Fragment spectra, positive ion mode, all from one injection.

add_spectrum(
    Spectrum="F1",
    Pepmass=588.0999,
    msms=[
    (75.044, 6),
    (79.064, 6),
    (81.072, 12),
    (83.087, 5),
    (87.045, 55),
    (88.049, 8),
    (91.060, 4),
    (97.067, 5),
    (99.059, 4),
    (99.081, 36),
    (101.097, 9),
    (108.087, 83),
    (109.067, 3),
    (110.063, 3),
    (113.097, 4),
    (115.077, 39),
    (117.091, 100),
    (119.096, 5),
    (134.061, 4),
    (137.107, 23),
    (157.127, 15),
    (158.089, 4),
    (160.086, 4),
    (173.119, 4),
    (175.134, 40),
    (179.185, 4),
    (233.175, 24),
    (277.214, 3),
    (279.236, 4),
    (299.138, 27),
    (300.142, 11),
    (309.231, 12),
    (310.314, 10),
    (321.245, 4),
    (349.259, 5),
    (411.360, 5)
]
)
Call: Small ions: 115.077 C6H11O2+, 87.045 C4H7O2+, 83.087 C6H11+, 81.072 C6H9+, 75.044 C3H7O2+. No confident formula. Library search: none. RT 565 s.

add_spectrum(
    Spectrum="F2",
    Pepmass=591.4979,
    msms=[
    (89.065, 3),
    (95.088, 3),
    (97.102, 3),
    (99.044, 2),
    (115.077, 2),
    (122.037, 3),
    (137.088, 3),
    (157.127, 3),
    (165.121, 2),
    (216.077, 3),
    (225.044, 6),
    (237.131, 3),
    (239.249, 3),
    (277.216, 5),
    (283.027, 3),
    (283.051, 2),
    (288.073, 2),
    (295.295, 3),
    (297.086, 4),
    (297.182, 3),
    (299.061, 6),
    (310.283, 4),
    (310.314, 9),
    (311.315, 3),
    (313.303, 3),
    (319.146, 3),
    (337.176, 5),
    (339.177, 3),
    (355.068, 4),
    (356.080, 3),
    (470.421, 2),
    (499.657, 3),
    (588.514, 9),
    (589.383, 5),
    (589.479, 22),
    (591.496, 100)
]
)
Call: Best ion formula, uncertain: C35H68NaO5+. This ion alone may not settle the call. RT 588 s.

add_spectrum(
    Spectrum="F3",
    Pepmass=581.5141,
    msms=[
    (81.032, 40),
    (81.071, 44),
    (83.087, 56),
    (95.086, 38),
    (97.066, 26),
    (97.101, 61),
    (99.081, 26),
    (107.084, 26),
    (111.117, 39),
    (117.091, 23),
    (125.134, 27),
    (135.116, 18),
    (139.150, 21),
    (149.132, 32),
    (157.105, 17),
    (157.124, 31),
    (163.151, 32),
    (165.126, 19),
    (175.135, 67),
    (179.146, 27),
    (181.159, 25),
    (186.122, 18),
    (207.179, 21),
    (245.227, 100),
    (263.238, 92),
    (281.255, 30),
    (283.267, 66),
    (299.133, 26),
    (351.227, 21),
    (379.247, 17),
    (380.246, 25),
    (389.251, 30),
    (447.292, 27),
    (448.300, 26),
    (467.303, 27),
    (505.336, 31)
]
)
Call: Best ion formula, uncertain: C36H69O5+. A better scan would help confirm this. RT 548 s.
Peak assignments: m/z 81.071 C6H9+ | m/z 83.087 C6H11+ | m/z 95.086 C7H11+ | m/z 97.066 C6H9O+ | m/z 97.101 C7H13+ | m/z 99.081 C6H11O+ | m/z 111.117 C8H15+ | m/z 117.091 C6H13O2+ | m/z 125.134 C9H17+ | m/z 139.150 C10H19+ | m/z 157.124 C9H17O2+ | m/z 163.151 C12H19+ | m/z 175.135 C9H19O3+ | m/z 181.159 C12H21O+ | m/z 245.227 C18H29+ | m/z 263.238 C18H31O+ | m/z 283.267 C18H35O2+

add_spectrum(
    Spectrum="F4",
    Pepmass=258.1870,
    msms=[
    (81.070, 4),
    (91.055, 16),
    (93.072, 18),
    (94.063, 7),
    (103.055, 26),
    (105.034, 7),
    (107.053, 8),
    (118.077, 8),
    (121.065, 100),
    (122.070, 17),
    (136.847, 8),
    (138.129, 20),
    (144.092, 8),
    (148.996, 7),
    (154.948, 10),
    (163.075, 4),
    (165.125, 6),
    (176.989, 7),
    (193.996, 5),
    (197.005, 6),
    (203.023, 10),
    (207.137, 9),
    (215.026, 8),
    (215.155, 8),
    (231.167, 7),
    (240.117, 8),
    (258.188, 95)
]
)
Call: C17H24NO+; most likely C17H23NO as [M+H]+. No structure assigned. RT 325 s.
Peak assignments: m/z 81.070 C6H9+ | m/z 91.055 C7H7+ | m/z 93.072 C7H9+ | m/z 103.055 C8H7+ | m/z 105.034 C7H5O+ | m/z 121.065 C8H9O+ | m/z 138.129 C9H16N+ | m/z 258.188 C17H24NO+ (precursor)

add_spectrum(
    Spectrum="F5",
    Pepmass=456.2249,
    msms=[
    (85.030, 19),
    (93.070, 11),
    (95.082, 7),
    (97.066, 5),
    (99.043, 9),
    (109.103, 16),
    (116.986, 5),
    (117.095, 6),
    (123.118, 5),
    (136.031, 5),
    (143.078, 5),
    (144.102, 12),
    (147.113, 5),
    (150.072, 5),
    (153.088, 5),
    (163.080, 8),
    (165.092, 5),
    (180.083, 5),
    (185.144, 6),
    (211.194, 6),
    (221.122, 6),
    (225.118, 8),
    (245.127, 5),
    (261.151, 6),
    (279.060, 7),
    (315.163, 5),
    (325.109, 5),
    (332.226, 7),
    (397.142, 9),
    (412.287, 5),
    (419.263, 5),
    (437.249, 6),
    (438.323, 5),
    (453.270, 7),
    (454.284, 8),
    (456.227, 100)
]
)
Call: Small ions: 147.113 C6H15N2O2+, 123.118 C9H15+, 109.103 C8H13+, 85.030 C4H5O2+. No confident formula. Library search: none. RT 261 s.

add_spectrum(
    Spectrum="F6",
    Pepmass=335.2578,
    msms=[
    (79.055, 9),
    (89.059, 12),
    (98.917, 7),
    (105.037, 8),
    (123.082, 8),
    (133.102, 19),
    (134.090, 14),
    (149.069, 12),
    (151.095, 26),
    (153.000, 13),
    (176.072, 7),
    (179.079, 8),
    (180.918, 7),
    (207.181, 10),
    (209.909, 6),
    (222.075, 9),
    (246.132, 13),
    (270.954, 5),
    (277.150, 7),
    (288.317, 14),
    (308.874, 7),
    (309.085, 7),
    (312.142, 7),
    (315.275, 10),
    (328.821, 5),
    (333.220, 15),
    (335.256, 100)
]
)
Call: Best ion formula, uncertain: C19H36NaO3+. This ion alone may not settle the call. RT 393 s.

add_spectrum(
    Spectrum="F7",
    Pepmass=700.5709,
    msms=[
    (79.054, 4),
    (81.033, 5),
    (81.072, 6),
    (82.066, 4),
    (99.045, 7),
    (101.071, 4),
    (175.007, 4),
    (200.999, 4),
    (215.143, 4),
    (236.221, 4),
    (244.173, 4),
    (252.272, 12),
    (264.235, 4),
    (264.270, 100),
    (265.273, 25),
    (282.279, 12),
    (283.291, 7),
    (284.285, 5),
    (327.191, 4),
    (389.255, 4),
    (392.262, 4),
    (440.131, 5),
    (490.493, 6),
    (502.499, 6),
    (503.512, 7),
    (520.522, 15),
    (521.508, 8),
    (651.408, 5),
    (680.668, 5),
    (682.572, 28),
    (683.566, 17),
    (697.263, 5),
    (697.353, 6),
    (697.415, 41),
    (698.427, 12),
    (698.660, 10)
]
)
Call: A weak lead: HexCer 34:1;O2, C40H77NO8, [M+H]+. RT 532 s.
Peak assignments: m/z 81.033 C5H5O+ | m/z 99.045 C5H7O2+ | m/z 252.272 C17H34N+ | m/z 264.235 C17H30NO+ | m/z 264.270 C18H34N+ | m/z 282.279 C18H36NO+ | m/z 502.499 C34H64NO+ | m/z 521.508 C38H65+

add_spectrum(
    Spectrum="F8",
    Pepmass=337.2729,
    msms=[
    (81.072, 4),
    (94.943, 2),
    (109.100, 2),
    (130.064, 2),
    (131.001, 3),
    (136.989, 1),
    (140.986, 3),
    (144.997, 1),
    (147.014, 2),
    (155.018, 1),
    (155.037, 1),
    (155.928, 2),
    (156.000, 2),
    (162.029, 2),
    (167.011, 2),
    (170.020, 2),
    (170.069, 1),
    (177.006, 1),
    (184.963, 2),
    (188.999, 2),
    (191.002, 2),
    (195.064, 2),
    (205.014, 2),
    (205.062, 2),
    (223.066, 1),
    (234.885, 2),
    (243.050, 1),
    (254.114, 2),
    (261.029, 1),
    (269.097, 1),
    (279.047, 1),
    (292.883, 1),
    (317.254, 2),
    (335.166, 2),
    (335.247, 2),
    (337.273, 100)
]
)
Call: Best ion formula, uncertain: C19H38NaO3+. This ion alone may not settle the call. RT 418 s.

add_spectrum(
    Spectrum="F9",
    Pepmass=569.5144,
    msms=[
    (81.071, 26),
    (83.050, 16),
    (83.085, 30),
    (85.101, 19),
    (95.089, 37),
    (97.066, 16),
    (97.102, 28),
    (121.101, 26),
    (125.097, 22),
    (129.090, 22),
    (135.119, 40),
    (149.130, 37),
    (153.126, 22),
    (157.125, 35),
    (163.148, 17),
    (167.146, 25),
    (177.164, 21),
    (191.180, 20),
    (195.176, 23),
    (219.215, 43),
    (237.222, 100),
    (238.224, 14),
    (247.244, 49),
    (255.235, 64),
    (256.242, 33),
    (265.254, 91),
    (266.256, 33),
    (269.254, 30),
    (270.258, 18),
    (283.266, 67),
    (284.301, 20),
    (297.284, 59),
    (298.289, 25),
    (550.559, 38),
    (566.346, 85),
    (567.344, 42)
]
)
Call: Ion formula C35H69O5+; adduct and structure open. A better scan would help confirm this. RT 585 s.

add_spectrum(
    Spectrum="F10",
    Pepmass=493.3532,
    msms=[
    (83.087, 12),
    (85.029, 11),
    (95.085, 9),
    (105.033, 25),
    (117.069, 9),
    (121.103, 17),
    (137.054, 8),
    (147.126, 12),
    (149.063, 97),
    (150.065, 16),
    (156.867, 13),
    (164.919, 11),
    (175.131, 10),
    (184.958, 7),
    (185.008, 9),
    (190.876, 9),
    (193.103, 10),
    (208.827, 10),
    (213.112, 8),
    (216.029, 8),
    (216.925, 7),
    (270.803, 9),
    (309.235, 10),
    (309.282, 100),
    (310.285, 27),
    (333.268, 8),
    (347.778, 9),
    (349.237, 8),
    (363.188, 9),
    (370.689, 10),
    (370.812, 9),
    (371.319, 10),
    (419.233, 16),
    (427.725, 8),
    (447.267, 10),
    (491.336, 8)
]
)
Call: Small ions: 147.126 C5H15N4O+, 121.103 C9H13+, 85.029 C4H5O2+, 83.087 C6H11+. No confident formula. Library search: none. RT 446 s.

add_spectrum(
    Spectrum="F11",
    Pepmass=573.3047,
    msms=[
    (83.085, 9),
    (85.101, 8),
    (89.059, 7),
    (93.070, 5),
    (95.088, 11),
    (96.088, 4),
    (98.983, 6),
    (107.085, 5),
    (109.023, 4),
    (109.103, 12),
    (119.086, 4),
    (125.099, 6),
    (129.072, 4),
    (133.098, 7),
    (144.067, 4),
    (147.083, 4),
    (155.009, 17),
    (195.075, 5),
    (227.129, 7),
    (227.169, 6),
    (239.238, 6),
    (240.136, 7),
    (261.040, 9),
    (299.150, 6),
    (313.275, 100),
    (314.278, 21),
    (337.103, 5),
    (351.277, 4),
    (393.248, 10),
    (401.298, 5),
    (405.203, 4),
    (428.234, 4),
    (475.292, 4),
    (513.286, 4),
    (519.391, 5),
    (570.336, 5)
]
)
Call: A weak lead: LPI 16:0, C25H49O12P, [M+H]+. RT 313 s.
Peak assignments: m/z 83.085 C6H11+ | m/z 85.101 C6H13+ | m/z 89.059 C4H9O2+ | m/z 93.070 C7H9+ | m/z 107.085 C8H11+ | m/z 119.086 C9H11+ | m/z 147.083 C10H11O+ | m/z 227.129 C12H19O4+ | m/z 239.238 C16H31O+ | m/z 299.150 C15H23O6+ | m/z 313.275 C19H37O3+ | m/z 351.277 C18H39O6+ | m/z 475.292 C24H43O9+ (loss of CH7O3P) | m/z 513.286 C23H46O10P+ (loss of C2H4O2)

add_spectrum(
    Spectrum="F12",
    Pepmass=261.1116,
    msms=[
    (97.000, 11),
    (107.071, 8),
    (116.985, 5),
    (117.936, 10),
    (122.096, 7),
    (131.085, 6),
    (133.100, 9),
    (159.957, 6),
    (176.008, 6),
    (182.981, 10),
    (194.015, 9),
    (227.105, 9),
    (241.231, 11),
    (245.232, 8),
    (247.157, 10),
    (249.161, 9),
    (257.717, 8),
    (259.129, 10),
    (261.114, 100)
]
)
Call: Best ion formula, uncertain: C13H18NaO4+. A better scan would help confirm this. RT 315 s.

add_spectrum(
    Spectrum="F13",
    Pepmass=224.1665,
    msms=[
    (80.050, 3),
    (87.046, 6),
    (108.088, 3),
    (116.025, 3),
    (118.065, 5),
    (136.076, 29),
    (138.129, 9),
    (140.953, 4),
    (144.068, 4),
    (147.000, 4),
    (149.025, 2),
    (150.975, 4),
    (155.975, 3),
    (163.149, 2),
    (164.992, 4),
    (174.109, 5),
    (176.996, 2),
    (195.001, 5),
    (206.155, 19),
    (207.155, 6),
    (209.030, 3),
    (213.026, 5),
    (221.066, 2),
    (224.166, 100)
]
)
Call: Best ion formula, uncertain: C13H22NO2+. RT 271 s.
Peak assignments: m/z 80.050 C5H6N+ | m/z 87.046 C4H7O2+ | m/z 118.065 C8H8N+ | m/z 136.076 C8H10NO+ (loss of C5H12O) | m/z 138.129 C9H16N+ (loss of C4H6O2) | m/z 163.149 C12H19+ (loss of CH3NO2) | m/z 206.155 C13H20NO+ (loss of H2O) | m/z 224.166 C13H22NO2+ (precursor)

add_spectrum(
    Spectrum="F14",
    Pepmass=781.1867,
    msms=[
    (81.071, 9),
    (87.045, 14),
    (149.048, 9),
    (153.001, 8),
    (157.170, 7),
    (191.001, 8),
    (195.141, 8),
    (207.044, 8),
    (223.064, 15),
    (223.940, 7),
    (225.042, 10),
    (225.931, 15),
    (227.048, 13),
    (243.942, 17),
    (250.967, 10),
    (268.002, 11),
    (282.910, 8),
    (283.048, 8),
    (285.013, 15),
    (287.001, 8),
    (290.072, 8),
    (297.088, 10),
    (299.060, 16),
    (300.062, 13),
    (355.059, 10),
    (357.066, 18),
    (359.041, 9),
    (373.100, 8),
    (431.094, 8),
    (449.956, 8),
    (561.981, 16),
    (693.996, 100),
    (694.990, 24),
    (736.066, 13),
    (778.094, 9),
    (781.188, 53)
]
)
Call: Small ions: 157.170 C9H21N2+, 87.045 C4H7O2+, 81.071 C6H9+. No confident formula. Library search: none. RT 540 s.

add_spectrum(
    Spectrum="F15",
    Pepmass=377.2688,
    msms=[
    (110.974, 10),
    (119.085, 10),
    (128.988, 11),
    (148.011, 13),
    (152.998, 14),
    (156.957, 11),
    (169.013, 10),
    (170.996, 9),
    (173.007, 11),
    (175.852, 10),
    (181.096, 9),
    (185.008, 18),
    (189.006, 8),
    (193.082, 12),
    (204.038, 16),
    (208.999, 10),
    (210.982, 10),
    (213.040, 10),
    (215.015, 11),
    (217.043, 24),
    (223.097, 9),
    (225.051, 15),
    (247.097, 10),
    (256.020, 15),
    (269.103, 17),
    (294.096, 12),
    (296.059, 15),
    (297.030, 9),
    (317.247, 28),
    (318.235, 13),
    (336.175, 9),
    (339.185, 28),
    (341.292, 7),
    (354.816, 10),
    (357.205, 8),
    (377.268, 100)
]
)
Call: Mass differences fit HCl to 341.292, C2H4O2 to 317.247. No confident formula. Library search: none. RT 449 s.

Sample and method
Organism: Homo sapiens
Instrument: maXis
Sample metadata: clinical group: rotavirus vaccine responder; treatment: antibiotic use: <6 months; material: stool; extract: 90% ethanol; cesarean delivery: Yes
Project: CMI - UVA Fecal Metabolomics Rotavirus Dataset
